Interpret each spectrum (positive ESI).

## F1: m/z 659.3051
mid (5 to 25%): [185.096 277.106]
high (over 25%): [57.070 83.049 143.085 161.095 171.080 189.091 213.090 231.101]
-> Likely formula C33H48O12 ([M+Na]+, ion C33H48NaO12+). A better scan would help confirm this. Eluted at 229 s.
Peaks:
  277.106: C15H17O5+
  231.101: C14H15O3+
  213.090: C14H13O2+
  189.091: C12H13O2+
  185.096: C13H13O+
  171.080: C12H11O+
  161.095: C11H13O+
  143.085: C11H11+
  83.049: C5H7O+
  57.070: C4H9+
Chance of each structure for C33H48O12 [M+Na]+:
  CC=C(C)C(=O)OC1C(C)=C2C(C1OC(=O)CCCCCC)C(C)(OC(C)=O)CC(OC(=O)CCC)C1(O)C2OC(=O)C1(C)O (in silico): 8%
  CC=C(C)C(=O)OC1C(C)=C2C(C1OC(=O)CCCCCCC)C(C)(OC(C)=O)CC(OC(=O)CC)C1(O)C2OC(=O)C1(C)O: 6%
  CC=C(C)C(=O)OC1C(C)=C2C(C1OC(=O)CCCCC)C(C)(OC(C)=O)CC(OC(=O)CCC)C1(O)C2OC2OCOC21C: 4%
  not listed: 82%

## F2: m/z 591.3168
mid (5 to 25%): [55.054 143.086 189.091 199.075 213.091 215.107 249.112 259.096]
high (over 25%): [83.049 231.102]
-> Tentative composition C32H47O10+. Eluted at 256 s.
Peaks:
  259.096: C15H15O4+
  249.112: C14H17O4+
  231.102: C14H15O3+
  213.091: C14H13O2+
  199.075: C13H11O2+
  143.086: C11H11+
  83.049: C5H7O+
  55.054: C4H7+

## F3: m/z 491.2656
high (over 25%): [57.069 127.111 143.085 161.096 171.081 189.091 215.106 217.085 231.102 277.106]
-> Likely formula C27H38O8 ([M+H]+, ion C27H39O8+). A better scan would help confirm this. Eluted at 253 s.
Peaks:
  277.106: C15H17O5+
  231.102: C14H15O3+
  217.085: C13H13O3+
  215.106: C14H15O2+
  189.091: C12H13O2+
  171.081: C12H11O+
  161.096: C11H13O+
  143.085: C11H11+
  127.111: C8H15O+
  57.069: C4H9+

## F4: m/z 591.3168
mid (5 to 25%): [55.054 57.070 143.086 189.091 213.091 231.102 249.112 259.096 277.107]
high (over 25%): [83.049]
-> Tentative composition C32H47O10+. Eluted at 254 s.
Peaks:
  277.107: C15H17O5+
  259.096: C15H15O4+
  249.112: C14H17O4+
  231.102: C14H15O3+
  213.091: C14H13O2+
  189.091: C12H13O2+
  143.086: C11H11+
  83.049: C5H7O+
  57.070: C4H9+
  55.054: C4H7+

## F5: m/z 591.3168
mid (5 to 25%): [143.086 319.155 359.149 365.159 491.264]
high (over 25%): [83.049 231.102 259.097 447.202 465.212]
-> Tentative composition C32H47O10+. Eluted at 254 s.
Peaks:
  491.264: C27H39O8+
  465.212: C24H33O9+
  365.159: C19H25O7+
  359.149: C20H23O6+
  259.097: C15H15O4+
  143.086: C11H11+
  83.049: C5H7O+

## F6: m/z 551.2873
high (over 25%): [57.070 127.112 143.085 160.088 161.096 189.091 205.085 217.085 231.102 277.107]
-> Likely formula C29H42O10 ([M+H]+, ion C29H43O10+). Eluted at 250 s.
Peaks:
  277.107: C15H17O5+
  231.102: C14H15O3+
  217.085: C13H13O3+
  205.085: C12H13O3+
  189.091: C12H13O2+
  161.096: C11H13O+
  160.088: C11H12O+•
  143.085: C11H11+
  127.112: C8H15O+
  57.070: C4H9+
Chance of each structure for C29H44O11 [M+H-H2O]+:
  CCCCCCCC(=O)OC1C(O)C(C)=C2C1C(C)(OC(C)=O)CC(OC(=O)CCC)C1(O)C2OC(=O)C1(C)O: 11%
  not listed: 89%

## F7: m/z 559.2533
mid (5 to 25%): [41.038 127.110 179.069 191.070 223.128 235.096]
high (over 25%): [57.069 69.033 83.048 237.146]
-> Likely formula C28H40O10 ([M+Na]+, ion C28H40NaO10+). A better scan would help confirm this. Eluted at 248 s.
Peaks:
  237.146: C12H22NaO3+
  235.096: C13H15O4+
  191.070: C11H11O3+
  179.069: C10H11O3+
  127.110: C8H15O+
  83.048: C5H7O+
  69.033: C4H5O+
  57.069: C4H9+
  41.038: C3H5+
Chance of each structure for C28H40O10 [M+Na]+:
  CC=C(C)C(=O)OC(c1cc(OC)c2c(c1)OCO2)C(C)OC(=O)C(C)(O)C(C)OC(=O)CCCCCC (in silico): 12%
  not listed: 88%

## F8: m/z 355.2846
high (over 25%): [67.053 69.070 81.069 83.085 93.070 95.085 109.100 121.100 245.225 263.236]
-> Likely formula C21H38O4 ([M+H]+, ion C21H39O4+). Eluted at 239 s.
Peaks:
  263.236: C18H31O+ (C3H8O3 lost)
  245.225: C18H29+
  121.100: C9H13+
  109.100: C8H13+
  95.085: C7H11+
  93.070: C7H9+
  83.085: C6H11+
  81.069: C6H9+
  69.070: C5H9+
  67.053: C5H7+

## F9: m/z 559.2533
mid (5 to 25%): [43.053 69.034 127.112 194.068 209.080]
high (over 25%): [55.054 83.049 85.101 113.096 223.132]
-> Tentative composition C28H40NaO10+. Eluted at 246 s.
Peaks:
  223.132: C13H19O3+
  209.080: C11H13O4+
  194.068: C12H11NaO+•
  127.112: C8H15O+
  113.096: C7H13O+
  85.101: C6H13+
  83.049: C5H7O+
  69.034: C4H5O+
  55.054: C4H7+
  43.053: C3H7+
Chance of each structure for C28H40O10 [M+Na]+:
  CC=C(C)C(=O)OC(c1cc(OC)c2c(c1)OCO2)C(C)OC(=O)C(C)(O)C(C)OC(=O)CCCCCC (in silico): 12%
  not listed: 88%

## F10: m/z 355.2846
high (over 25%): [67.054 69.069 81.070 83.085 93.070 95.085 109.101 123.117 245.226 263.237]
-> Likely formula C21H38O4 ([M+H]+, ion C21H39O4+). Eluted at 237 s.
Peaks:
  245.226: C18H29+
  123.117: C9H15+
  109.101: C8H13+
  95.085: C7H11+
  93.070: C7H9+
  83.085: C6H11+
  81.070: C6H9+
  69.069: C5H9+
  67.054: C5H7+

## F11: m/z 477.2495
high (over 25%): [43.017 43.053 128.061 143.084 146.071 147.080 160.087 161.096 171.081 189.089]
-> Tentative composition C26H37O8+. May be an in-source fragment. Eluted at 235 s.
Peaks:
  189.089: C12H13O2+
  171.081: C12H11O+
  161.096: C11H13O+
  160.087: C11H12O+•
  147.080: C10H11O+
  128.061: C10H8+•
  43.053: C3H7+
  43.017: C2H3O+

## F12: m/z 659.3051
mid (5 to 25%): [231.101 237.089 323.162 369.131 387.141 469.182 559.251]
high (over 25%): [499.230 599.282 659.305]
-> Likely formula C33H48O12 ([M+Na]+, ion C33H48NaO12+). Eluted at 233 s.
Peaks:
  659.305: C33H48NaO12+ (precursor)
  469.182: C24H30NaO8+
  237.089: C14H14NaO2+
  231.101: C14H15O3+
Chance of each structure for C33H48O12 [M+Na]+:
  CC=C(C)C(=O)OC1C(C)=C2C(C1OC(=O)CCCCCC)C(C)(OC(C)=O)CC(OC(=O)CCC)C1(O)C2OC(=O)C1(C)O (in silico): 11%
  CC=C(C)C(=O)OC1C(C)=C2C(C1OC(=O)CCCCCCC)C(C)(OC(C)=O)CC(OC(=O)CC)C1(O)C2OC(=O)C1(C)O: 8%
  CC=C(C)C(=O)OC1C(C)=C2C(C1OC(=O)CCCCC)C(C)(OC(C)=O)CC(OC(=O)CCC)C1(O)C2OC2OCOC21C: 6%
  not listed: 75%

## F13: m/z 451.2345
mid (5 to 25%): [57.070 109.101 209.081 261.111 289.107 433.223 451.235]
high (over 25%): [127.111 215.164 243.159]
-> Precursor loses H2O to 433.223. Ranked ion formulas (unconfirmed): C25H31N4O4+ 0.76. Top candidate: [M+H]+ of C25H30N4O4. If C25H31N4O4+: main product ions: 433.223 C25H29N4O3+, 289.107 C17H13N4O+, 215.164 C12H23O3+, 127.111 C8H15O+, 109.101 C8H13+, 57.070 C4H9+. Eluted at 248 s.

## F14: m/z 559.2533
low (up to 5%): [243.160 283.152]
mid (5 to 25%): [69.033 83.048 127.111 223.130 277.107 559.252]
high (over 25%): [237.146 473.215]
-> Tentative composition C28H40NaO10+. Eluted at 248 s.
Peaks:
  559.252: C28H40NaO10+ (precursor)
  277.107: C15H17O5+
  237.146: C12H22NaO3+
  223.130: C11H20NaO3+
  127.111: C8H15O+
  83.048: C5H7O+
  69.033: C4H5O+

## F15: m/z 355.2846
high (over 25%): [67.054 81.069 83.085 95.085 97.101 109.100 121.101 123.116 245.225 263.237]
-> Likely formula C21H38O4 ([M+H]+, ion C21H39O4+). Eluted at 244 s.
Peaks:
  263.237: C18H31O+ (C3H8O3 lost)
  245.225: C18H29+
  123.116: C9H15+
  121.101: C9H13+
  109.100: C8H13+
  97.101: C7H13+
  95.085: C7H11+
  83.085: C6H11+
  81.069: C6H9+
  67.054: C5H7+

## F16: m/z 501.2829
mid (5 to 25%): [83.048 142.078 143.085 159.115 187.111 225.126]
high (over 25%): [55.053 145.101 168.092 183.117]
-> By mass alone: 159.115 C12H15+, 145.101 C11H13+, 143.085 C11H11+, 55.053 C4H7+. Eluted at 232 s.

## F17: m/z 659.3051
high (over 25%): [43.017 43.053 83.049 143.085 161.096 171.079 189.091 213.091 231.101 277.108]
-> Likely formula C33H48O12 ([M+Na]+, ion C33H48NaO12+). A better scan would help confirm this. Eluted at 234 s.
Peaks:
  231.101: C14H15O3+
  213.091: C14H13O2+
  189.091: C12H13O2+
  171.079: C12H11O+
  161.096: C11H13O+
  143.085: C11H11+
  83.049: C5H7O+
  43.053: C3H7+
  43.017: C2H3O+
Chance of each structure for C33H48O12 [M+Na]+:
  CC=C(C)C(=O)OC1C(C)=C2C(C1OC(=O)CCCCCC)C(C)(OC(C)=O)CC(OC(=O)CCC)C1(O)C2OC(=O)C1(C)O (in silico): 8%
  CC=C(C)C(=O)OC1C(C)=C2C(C1OC(=O)CCCCCCC)C(C)(OC(C)=O)CC(OC(=O)CC)C1(O)C2OC(=O)C1(C)O: 6%
  CC=C(C)C(=O)OC1C(C)=C2C(C1OC(=O)CCCCC)C(C)(OC(C)=O)CC(OC(=O)CCC)C1(O)C2OC2OCOC21C: 4%
  not listed: 82%

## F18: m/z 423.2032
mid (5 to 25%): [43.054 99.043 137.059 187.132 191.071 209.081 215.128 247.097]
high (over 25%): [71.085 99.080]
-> Tentative composition C22H31O8+. A better scan would help confirm this. Eluted at 229 s.
Peaks:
  209.081: C11H13O4+
  187.132: C10H19O3+
  137.059: C8H9O2+
  99.080: C6H11O+
  99.043: C5H7O2+
  71.085: C5H11+
  43.054: C3H7+

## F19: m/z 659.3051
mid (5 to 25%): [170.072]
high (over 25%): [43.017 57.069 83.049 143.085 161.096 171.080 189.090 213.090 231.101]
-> Likely formula C33H48O12 ([M+Na]+, ion C33H48NaO12+). A better scan would help confirm this. Eluted at 237 s.
Peaks:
  231.101: C14H15O3+
  213.090: C14H13O2+
  189.090: C12H13O2+
  171.080: C12H11O+
  170.072: C12H10O+•
  161.096: C11H13O+
  143.085: C11H11+
  83.049: C5H7O+
  57.069: C4H9+
  43.017: C2H3O+
Chance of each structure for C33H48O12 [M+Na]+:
  CC=C(C)C(=O)OC1C(C)=C2C(C1OC(=O)CCCCCC)C(C)(OC(C)=O)CC(OC(=O)CCC)C1(O)C2OC(=O)C1(C)O (in silico): 8%
  CC=C(C)C(=O)OC1C(C)=C2C(C1OC(=O)CCCCCCC)C(C)(OC(C)=O)CC(OC(=O)CC)C1(O)C2OC(=O)C1(C)O: 6%
  CC=C(C)C(=O)OC1C(C)=C2C(C1OC(=O)CCCCC)C(C)(OC(C)=O)CC(OC(=O)CCC)C1(O)C2OC2OCOC21C: 4%
  not listed: 82%

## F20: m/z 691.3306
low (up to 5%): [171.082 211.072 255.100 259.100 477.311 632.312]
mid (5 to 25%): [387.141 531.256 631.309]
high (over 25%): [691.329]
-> Tentatively CC=C(C)C(=O)OC1C(C)=C2C(C1OC(=O)CCCCCCC)C(C)(OC(C)=O)CC(OC(=O)CCC)C(O)(C(C)(O)C(=O)O)C2O (C34H52O13, [M+Na]+). Eluted at 245 s.
Peaks:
  691.329: C34H52NaO13+ (precursor)
  255.100: C16H15O3+
  211.072: C12H12NaO2+
Chance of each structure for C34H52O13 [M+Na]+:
  CC=C(C)C(=O)OC1C(C)=C2C(C1OC(=O)CCCCCCC)C(C)(OC(C)=O)CC(OC(=O)CCC)C(O)(C(C)(O)C(=O)O)C2O: 64%
  not listed: 36%

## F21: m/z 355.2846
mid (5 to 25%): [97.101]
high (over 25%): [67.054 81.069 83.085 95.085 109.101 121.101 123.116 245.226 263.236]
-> Likely formula C21H38O4 ([M+H]+, ion C21H39O4+). Eluted at 242 s.
Peaks:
  263.236: C18H31O+ (C3H8O3 lost)
  245.226: C18H29+
  123.116: C9H15+
  121.101: C9H13+
  109.101: C8H13+
  97.101: C7H13+
  95.085: C7H11+
  83.085: C6H11+
  81.069: C6H9+
  67.054: C5H7+

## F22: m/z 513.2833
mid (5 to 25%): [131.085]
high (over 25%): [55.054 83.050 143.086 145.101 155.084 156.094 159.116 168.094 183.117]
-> Tentative composition C30H41O7+. Eluted at 241 s.
Peaks:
  183.117: C14H15+
  159.116: C12H15+
  156.094: C12H12+•
  155.084: C12H11+
  145.101: C11H13+
  143.086: C11H11+
  131.085: C10H11+
  83.050: C5H7O+
  55.054: C4H7+

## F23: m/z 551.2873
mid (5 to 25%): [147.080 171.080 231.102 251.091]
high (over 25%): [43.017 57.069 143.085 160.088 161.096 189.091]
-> Tentative composition C29H43O10+. Eluted at 252 s.
Peaks:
  251.091: C13H15O5+
  231.102: C14H15O3+
  189.091: C12H13O2+
  171.080: C12H11O+
  161.096: C11H13O+
  160.088: C11H12O+•
  147.080: C10H11O+
  143.085: C11H11+
  57.069: C4H9+
  43.017: C2H3O+

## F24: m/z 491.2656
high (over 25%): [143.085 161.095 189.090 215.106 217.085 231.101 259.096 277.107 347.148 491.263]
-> Likely formula C27H38O8 ([M+H]+, ion C27H39O8+). A better scan would help confirm this. Eluted at 253 s.
Peaks:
  491.263: C27H39O8+ (precursor)
  347.148: C19H23O6+
  277.107: C15H17O5+
  259.096: C15H15O4+
  231.101: C14H15O3+
  217.085: C13H13O3+
  215.106: C14H15O2+
  189.090: C12H13O2+
  161.095: C11H13O+
  143.085: C11H11+

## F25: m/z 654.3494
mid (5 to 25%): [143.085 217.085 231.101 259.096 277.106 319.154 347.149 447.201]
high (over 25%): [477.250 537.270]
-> Composition C33H52NO12+; not identified further. Eluted at 234 s.
Peaks:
  537.270: C31H39NO7+•
  447.201: C24H31O8+
  347.149: C19H23O6+
  319.154: C18H23O5+
  277.106: C15H17O5+
  259.096: C15H15O4+
  231.101: C14H15O3+
  217.085: C13H13O3+
  143.085: C11H11+

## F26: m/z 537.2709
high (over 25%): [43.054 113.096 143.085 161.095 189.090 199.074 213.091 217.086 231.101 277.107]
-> Likely formula C28H40O10 ([M+H]+, ion C28H41O10+). Eluted at 235 s.
Peaks:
  277.107: C15H17O5+
  231.101: C14H15O3+
  217.086: C13H13O3+
  213.091: C14H13O2+
  199.074: C13H11O2+
  189.090: C12H13O2+
  161.095: C11H13O+
  143.085: C11H11+
  113.096: C7H13O+
  43.054: C3H7+

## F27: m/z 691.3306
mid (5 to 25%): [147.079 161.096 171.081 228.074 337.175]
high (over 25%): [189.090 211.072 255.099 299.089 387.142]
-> Unknown. Eluted at 243 s.

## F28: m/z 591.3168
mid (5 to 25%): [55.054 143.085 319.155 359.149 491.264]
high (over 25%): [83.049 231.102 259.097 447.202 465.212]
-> Tentative composition C32H47O10+. Eluted at 256 s.
Peaks:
  491.264: C27H39O8+
  465.212: C24H33O9+
  447.202: C24H31O8+
  359.149: C20H23O6+
  259.097: C15H15O4+
  231.102: C14H15O3+
  143.085: C11H11+
  83.049: C5H7O+
  55.054: C4H7+

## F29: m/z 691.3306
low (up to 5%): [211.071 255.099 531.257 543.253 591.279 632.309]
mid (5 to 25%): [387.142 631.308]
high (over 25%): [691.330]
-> Tentatively CC=C(C)C(=O)OC1C(C)=C2C(C1OC(=O)CCCCCCC)C(C)(OC(C)=O)CC(OC(=O)CCC)C(O)(C(C)(O)C(=O)O)C2O (C34H52O13, [M+Na]+). Eluted at 243 s.
Peaks:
  691.330: C34H52NaO13+ (precursor)
  255.099: C14H16NaO3+
  211.071: C12H12NaO2+
Chance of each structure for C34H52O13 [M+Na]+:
  CC=C(C)C(=O)OC1C(C)=C2C(C1OC(=O)CCCCCCC)C(C)(OC(C)=O)CC(OC(=O)CCC)C(O)(C(C)(O)C(=O)O)C2O: 65%
  not listed: 35%

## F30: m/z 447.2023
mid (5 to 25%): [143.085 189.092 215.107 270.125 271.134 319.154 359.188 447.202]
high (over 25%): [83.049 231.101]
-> Likely formula C24H30O8 ([M+H]+, ion C24H31O8+). Eluted at 254 s.
Peaks:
  447.202: C24H31O8+ (precursor)
  319.154: C18H23O5+
  231.101: C14H15O3+
  215.107: C14H15O2+
  143.085: C11H11+
  83.049: C5H7O+

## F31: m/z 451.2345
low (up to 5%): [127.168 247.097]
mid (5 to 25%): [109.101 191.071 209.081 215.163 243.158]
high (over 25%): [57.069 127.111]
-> By mass alone: 127.111 C8H15O+, 109.101 C8H13+, 57.069 C4H9+. Ranked ion formulas (unconfirmed): C25H31N4O4+ 0.38. Eluted at 250 s.

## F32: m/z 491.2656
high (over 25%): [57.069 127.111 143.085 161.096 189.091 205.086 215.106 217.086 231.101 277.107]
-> Likely formula C27H38O8 ([M+H]+, ion C27H39O8+). A better scan would help confirm this. Eluted at 255 s.
Peaks:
  277.107: C15H17O5+
  231.101: C14H15O3+
  217.086: C13H13O3+
  215.106: C14H15O2+
  205.086: C12H13O3+
  189.091: C12H13O2+
  161.096: C11H13O+
  143.085: C11H11+
  127.111: C8H15O+
  57.069: C4H9+

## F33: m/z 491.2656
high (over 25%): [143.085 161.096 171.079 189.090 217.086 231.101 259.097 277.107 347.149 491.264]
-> Likely formula C27H38O8 ([M+H]+, ion C27H39O8+). A better scan would help confirm this. Eluted at 251 s.
Peaks:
  491.264: C27H39O8+ (precursor)
  347.149: C19H23O6+
  277.107: C15H17O5+
  259.097: C15H15O4+
  231.101: C14H15O3+
  217.086: C13H13O3+
  189.090: C12H13O2+
  171.079: C12H11O+
  161.096: C11H13O+
  143.085: C11H11+

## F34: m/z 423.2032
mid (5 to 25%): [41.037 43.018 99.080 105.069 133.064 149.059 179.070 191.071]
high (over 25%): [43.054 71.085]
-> Tentative composition C22H31O8+. A better scan would help confirm this. Eluted at 229 s.
Peaks:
  179.070: C10H11O3+
  149.059: C9H9O2+
  133.064: C9H9O+
  105.069: C8H9+
  99.080: C6H11O+
  71.085: C5H11+
  43.054: C3H7+
  43.018: C2H3O+

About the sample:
Source: Thapsia garganica
Preparation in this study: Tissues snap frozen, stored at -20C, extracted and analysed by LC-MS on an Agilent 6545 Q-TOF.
Dataset: Thapsia Chemical Defense
Repository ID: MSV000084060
